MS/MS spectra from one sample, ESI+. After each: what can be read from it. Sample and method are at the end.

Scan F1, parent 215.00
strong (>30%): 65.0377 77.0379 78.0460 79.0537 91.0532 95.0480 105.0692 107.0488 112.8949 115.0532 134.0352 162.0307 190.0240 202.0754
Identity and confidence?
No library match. No confident formula. Fragments with one fitting formula: 107.0488 C7H7O+. Retention 224 s.

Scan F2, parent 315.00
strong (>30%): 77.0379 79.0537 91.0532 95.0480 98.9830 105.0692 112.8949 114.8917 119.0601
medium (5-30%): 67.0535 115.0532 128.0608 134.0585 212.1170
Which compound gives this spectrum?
Reads as inorganic or metal-containing ion. This scan alone may not settle the call. Confidence 0.78. Retention 224 s.

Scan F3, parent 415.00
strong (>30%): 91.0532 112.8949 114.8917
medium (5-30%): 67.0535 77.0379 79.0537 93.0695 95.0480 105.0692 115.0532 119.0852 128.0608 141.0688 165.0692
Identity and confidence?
Reads as inorganic or metal-containing ion. This scan alone may not settle the call. Confidence 0.78. Retention 224 s.

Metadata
Organism listed for the study: Water
Preparation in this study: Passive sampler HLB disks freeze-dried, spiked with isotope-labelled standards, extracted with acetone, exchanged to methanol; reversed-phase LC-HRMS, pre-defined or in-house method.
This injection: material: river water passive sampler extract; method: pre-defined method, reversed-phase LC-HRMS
Tags: Network
